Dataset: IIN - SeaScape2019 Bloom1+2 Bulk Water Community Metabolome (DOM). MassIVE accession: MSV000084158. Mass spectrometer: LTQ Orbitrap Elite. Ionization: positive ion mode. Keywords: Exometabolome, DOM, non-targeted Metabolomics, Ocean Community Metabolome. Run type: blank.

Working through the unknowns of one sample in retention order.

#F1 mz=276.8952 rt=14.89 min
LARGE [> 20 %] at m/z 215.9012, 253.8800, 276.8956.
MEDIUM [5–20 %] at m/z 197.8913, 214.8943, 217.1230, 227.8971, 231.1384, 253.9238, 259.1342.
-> Likely inorganic or metal-containing ion.

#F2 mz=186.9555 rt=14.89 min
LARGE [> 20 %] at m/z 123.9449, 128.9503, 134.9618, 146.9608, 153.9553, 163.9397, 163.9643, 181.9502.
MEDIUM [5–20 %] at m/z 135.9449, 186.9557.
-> Likely inorganic or metal-containing ion.

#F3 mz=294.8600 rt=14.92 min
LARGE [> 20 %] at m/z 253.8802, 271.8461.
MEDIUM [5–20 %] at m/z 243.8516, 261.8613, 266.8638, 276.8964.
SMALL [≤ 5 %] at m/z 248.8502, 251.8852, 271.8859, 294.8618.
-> Likely inorganic or metal-containing ion.

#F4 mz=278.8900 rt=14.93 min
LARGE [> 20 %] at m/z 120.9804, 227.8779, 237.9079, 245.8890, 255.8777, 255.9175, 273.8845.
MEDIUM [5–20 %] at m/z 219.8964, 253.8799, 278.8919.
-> Likely inorganic or metal-containing ion.

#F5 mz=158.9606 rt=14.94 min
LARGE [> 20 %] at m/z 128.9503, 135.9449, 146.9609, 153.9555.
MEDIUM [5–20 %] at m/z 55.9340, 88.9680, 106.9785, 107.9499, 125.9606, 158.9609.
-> Likely inorganic or metal-containing ion.

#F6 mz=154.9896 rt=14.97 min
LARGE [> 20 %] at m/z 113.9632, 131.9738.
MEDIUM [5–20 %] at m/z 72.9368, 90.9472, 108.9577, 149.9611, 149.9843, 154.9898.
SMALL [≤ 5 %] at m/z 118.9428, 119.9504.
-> Likely inorganic or metal-containing ion.

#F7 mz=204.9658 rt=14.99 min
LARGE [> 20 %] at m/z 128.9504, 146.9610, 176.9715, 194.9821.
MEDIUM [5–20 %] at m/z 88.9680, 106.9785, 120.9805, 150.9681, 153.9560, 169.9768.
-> Likely inorganic or metal-containing ion.

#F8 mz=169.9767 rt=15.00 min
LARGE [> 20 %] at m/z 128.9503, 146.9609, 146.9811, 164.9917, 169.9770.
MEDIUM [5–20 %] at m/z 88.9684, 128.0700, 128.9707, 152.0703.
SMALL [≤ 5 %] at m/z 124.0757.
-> Likely inorganic or metal-containing ion.

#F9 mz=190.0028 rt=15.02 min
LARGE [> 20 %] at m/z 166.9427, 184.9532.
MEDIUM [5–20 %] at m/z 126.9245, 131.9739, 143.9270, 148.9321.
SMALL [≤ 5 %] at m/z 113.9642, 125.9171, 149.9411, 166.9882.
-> Likely inorganic or metal-containing ion.

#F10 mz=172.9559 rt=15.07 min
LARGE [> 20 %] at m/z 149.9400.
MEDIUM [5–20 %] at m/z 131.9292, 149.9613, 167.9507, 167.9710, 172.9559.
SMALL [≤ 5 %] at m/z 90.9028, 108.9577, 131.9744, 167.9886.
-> Likely inorganic or metal-containing ion.

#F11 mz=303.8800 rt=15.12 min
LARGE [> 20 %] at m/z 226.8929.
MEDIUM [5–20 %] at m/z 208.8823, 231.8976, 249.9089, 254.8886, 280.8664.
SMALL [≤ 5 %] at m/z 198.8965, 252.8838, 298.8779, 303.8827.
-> Likely inorganic or metal-containing ion.

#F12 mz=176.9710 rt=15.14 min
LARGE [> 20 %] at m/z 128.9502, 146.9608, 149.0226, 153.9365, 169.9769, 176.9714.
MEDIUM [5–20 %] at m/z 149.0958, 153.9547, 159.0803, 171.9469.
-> Neutral losses: CH2O to 146.9608. No confident formula. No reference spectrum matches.

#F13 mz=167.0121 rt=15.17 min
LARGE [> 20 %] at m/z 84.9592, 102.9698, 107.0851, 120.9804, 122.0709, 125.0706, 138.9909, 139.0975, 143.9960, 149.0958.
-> No confident formula. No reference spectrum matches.

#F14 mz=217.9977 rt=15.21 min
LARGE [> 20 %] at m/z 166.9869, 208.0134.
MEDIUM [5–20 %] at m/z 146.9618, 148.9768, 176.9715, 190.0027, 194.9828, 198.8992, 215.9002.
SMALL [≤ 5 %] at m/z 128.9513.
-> Likely inorganic or metal-containing ion.

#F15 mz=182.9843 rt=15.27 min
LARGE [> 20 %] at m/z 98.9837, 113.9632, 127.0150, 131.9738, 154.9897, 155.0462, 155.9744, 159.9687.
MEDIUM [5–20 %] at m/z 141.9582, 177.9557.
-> Likely inorganic or metal-containing ion.

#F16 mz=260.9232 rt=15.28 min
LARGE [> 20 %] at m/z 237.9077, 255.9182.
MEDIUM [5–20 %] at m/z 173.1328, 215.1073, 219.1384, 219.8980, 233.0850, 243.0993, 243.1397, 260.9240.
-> Likely inorganic or metal-containing ion.

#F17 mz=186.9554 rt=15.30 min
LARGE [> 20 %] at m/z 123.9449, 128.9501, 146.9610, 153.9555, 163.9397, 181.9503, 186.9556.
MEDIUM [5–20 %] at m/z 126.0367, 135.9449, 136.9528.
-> Likely inorganic or metal-containing ion.

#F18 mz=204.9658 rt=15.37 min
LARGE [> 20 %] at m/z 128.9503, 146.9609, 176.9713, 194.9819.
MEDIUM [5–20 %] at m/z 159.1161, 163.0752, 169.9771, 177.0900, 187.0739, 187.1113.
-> Likely inorganic or metal-containing ion.

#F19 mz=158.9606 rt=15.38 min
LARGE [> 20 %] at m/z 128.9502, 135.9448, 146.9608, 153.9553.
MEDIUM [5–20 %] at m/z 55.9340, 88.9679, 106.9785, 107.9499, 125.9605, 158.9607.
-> Likely inorganic or metal-containing ion.

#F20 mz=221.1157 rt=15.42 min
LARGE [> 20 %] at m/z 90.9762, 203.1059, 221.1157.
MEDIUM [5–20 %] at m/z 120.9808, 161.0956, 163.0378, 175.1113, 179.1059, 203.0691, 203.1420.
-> The ion is C13H17O3+.
Peaks: 161.0956 C11H13O+; 163.0378 C9H7O3+; 175.1113 C12H15O+; 179.1059 C11H15O2+; 203.1059 C13H15O2+; 221.1157 C13H17O3+ precursor

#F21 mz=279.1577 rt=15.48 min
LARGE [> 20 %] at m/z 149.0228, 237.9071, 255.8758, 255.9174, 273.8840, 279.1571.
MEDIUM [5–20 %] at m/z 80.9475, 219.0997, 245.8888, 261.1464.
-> C16H23O4+; most likely C16H22O4 as [M+H]+. No structure assigned.

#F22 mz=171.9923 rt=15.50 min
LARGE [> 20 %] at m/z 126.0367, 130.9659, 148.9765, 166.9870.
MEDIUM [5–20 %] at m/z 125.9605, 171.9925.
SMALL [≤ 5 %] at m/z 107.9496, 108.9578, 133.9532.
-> Likely inorganic or metal-containing ion.

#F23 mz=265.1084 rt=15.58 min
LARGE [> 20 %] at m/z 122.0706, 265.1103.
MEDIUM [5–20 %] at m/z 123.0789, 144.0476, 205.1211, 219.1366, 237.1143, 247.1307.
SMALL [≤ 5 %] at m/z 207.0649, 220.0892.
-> Best ion formula, uncertain: C12H17N4OS+.
Peaks: 122.0706 C6H8N3+; 123.0789 C6H9N3+•; 144.0476 C6H10NOS+; 205.1211 C11H15N3O+•; 219.1366 C12H17N3O+•; 220.0892 C11H14N3S+; 265.1103 C12H17N4OS+ precursor

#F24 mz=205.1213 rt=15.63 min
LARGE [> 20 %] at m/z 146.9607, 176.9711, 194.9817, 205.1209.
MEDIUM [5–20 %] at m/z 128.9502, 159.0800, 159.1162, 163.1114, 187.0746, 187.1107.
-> The ion is C13H17O2+.

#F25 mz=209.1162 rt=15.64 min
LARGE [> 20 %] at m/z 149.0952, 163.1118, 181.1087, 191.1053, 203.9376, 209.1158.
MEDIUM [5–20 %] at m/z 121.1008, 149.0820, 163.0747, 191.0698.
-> The ion is C12H17O3+.
Peaks: 121.1008 C9H13+; 149.0952 C10H13O+; 163.0747 C10H11O2+; 163.1118 C11H15O+; 191.1053 C12H15O2+; 209.1158 C12H17O3+ precursor

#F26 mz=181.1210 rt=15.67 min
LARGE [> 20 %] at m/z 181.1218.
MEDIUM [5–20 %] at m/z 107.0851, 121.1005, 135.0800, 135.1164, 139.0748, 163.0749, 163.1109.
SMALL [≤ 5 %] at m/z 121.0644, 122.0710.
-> C11H17O2+; most likely C11H16O2 as [M+H]+. No structure assigned.
Peaks: 107.0851 C8H11+; 121.0644 C8H9O+; 121.1005 C9H13+; 135.0800 C9H11O+; 135.1164 C10H15+; 139.0748 C8H11O2+; 163.1109 C11H15O+; 181.1218 C11H17O2+ precursor
Ranked candidates for C11H16O2 [M+H]+: Dihydroactinidiolide, CC1(C)CCCC2(C)OC(=O)C=C12, p=0.27; something else, p=0.73

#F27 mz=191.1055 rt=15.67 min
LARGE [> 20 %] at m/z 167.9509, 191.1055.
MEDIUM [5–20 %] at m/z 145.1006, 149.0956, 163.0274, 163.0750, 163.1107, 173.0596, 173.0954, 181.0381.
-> The ion is C12H15O2+.
Peaks: 145.1006 C11H13+; 149.0956 C10H13O+; 163.0750 C10H11O2+; 163.1107 C11H15O+; 173.0954 C12H13O+; 191.1055 C12H15O2+ precursor

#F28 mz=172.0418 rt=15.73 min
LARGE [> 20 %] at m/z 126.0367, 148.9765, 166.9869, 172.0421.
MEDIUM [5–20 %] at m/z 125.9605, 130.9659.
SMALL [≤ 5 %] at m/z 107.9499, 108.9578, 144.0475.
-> C7H10NO2S+; most likely C7H9NO2S as [M+H]+. No structure assigned.

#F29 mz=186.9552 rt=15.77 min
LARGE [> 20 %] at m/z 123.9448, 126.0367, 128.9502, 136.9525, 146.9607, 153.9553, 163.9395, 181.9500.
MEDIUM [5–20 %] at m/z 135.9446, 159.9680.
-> Likely inorganic or metal-containing ion.

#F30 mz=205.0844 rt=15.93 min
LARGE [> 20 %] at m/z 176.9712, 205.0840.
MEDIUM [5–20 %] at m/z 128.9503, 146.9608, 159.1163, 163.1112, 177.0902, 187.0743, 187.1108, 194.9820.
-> Best ion formula, uncertain: C12H13O3+. This ion alone may not settle the call.

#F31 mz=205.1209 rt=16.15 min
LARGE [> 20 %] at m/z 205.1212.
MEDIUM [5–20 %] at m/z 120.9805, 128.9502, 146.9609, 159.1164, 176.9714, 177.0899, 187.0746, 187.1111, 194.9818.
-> The ion is C13H17O2+.
Peaks: 159.1164 C12H15+; 177.0899 C11H13O2+; 187.1111 C13H15O+; 205.1212 C13H17O2+ precursor

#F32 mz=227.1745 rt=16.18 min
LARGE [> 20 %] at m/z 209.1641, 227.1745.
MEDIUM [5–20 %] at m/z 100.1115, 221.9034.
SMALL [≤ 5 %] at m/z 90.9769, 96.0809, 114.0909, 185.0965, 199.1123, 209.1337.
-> C12H23N2O2+; most likely C12H22N2O2 as [M+H]+. No structure assigned. A better scan would help confirm this.
Peaks: 96.0809 C6H10N+; 100.1115 C6H14N+; 114.0909 C6H12NO+; 209.1641 C12H21N2O+; 227.1745 C12H23N2O2+ precursor
Ranked candidates for C12H22N2O2 [M+H]+: 1,8-diazacyclotetradeca-7,14-diene-7,14-diol, OC1=NCCCCCC(O)=NCCCCC1, p=0.38; 1,8-diazacyclotetradecane-2,7-dione, O=C1CCCCC(=O)NCCCCCCN1, p=0.10; 6-(3,4,5,6-tetrahydro-2H-azepin-7-ylamino)hexanoic acid, O=C(O)CCCCCNC1=NCCCCC1, p=0.05; something else, p=0.47

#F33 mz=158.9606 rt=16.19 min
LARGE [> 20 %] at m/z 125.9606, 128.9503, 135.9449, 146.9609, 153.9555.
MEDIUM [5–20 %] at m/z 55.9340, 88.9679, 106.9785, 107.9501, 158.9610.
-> Likely inorganic or metal-containing ion.

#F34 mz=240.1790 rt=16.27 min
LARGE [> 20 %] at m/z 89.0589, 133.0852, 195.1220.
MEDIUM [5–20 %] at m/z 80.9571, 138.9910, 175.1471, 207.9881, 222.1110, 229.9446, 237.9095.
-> Best ion formula, uncertain: C10H26NO5+. A better scan would help confirm this.
